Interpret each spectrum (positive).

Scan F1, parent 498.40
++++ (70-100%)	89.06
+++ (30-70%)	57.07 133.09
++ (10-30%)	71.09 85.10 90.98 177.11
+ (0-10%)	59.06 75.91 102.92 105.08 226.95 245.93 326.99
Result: [M+NH4]+ of C25H52O8; a weak lead is CCCCCCCCCCCOCCOCCOCCOCCOCCOCCOCCO or something close to it. Likely class: Organooxygen compounds. Eluted at 12.3 min.
Possible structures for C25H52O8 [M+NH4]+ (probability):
  CCCCCCCCCCCOCCOCCOCCOCCOCCOCCOCCO 0.68
  other 0.32

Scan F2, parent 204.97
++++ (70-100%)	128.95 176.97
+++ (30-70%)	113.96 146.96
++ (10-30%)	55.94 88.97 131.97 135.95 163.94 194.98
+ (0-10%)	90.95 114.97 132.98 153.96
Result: Likely inorganic or metal-containing ion. Eluted at 12.3 min.

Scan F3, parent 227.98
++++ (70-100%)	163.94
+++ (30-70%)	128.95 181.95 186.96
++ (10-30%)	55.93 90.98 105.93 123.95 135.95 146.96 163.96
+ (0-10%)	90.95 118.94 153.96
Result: Likely inorganic or metal-containing ion. Eluted at 12.4 min.

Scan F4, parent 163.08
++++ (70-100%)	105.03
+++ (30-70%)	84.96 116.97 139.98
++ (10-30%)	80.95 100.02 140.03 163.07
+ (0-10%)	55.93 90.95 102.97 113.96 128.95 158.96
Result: The ion is C10H11O2+. Eluted at 12.4 min.

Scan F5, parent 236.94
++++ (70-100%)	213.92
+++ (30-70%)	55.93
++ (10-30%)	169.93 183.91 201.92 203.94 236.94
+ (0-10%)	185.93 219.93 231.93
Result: Likely inorganic or metal-containing ion. Eluted at 12.4 min.

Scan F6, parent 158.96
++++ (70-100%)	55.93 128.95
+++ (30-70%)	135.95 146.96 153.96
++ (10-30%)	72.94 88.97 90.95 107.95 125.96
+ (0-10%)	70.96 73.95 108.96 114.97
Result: Likely inorganic or metal-containing ion. Eluted at 12.4 min.

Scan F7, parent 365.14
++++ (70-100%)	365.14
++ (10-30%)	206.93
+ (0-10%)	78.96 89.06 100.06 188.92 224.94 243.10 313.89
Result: Tentative composition C20H22NaO5+. This ion alone may not settle the call. Eluted at 12.4 min.

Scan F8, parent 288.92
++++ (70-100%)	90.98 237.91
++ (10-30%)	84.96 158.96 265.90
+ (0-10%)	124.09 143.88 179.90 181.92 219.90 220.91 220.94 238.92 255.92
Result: Likely inorganic or metal-containing ion. Eluted at 12.4 min.

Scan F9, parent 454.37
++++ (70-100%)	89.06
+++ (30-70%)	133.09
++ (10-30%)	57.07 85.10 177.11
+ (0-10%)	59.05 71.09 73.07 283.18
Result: [M+NH4]+ of C23H48O7; a weak lead is CCCCCCCCCCCOCCOCCOCCOCCOCCOCCO or something close to it. Likely class: Organooxygen compounds. Eluted at 12.4 min.
Possible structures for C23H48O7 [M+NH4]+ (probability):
  CCCCCCCCCCCOCCOCCOCCOCCOCCOCCO 0.67
  other 0.33

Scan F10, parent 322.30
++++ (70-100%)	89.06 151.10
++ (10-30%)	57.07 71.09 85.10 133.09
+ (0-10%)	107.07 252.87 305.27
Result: [M+NH4]+ of C17H36O4; probably 2-[2-(2-undecoxyethoxy)ethoxy]ethanol, CCCCCCCCCCCOCCOCCOCCO or a near isomer. Likely class: Organooxygen compounds. Eluted at 12.4 min.
Possible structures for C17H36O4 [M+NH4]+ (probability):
  2-[2-(2-undecoxyethoxy)ethoxy]ethanol, CCCCCCCCCCCOCCOCCOCCO 0.72
  other 0.28

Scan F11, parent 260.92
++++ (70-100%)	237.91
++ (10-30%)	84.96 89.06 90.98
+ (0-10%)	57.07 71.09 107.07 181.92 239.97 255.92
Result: Likely inorganic or metal-containing ion. Eluted at 12.5 min.

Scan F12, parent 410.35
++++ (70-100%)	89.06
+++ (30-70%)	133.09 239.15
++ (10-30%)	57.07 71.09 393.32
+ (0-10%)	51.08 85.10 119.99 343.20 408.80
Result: [M+NH4]+ of C21H44O6; a weak lead is 2-[2-[2-[2-(2-undecoxyethoxy)ethoxy]ethoxy]ethoxy]ethanol, CCCCCCCCCCCOCCOCCOCCOCCOCCO or something close to it. Likely class: Organooxygen compounds. Eluted at 12.5 min.
Possible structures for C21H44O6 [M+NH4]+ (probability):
  2-[2-[2-[2-(2-undecoxyethoxy)ethoxy]ethoxy]ethoxy]ethanol, CCCCCCCCCCCOCCOCCOCCOCCOCCO 0.57
  CC(C)CCCCCCCCOCCOCCOCCOCCOCCO 0.06
  CCCCCCCC(C)CCOCCOCCOCCOCCOCCO 0.05
  CCC(C)CCCCCCCOCCOCCOCCOCCOCCO 0.05
  other 0.27

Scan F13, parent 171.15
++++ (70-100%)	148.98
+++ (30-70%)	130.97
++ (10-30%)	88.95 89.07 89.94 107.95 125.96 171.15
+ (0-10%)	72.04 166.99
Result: Tentative composition C9H19N2O+. Eluted at 12.5 min.

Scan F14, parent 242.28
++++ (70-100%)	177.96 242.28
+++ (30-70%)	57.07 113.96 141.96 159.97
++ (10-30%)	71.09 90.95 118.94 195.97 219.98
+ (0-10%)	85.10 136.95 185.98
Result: Tentative composition C16H36N+. Eluted at 12.5 min.

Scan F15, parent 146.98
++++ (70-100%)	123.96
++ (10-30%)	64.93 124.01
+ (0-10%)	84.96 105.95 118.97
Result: Likely inorganic or metal-containing ion. A better scan would help confirm this. Eluted at 12.5 min.

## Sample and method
Instrument: Q-Exactive plus
Run type: standard
Dose: 0.0001 relative concentration
Material: NIST standard mixture
Method: MS1 resolution 17K, TOP8
Dataset: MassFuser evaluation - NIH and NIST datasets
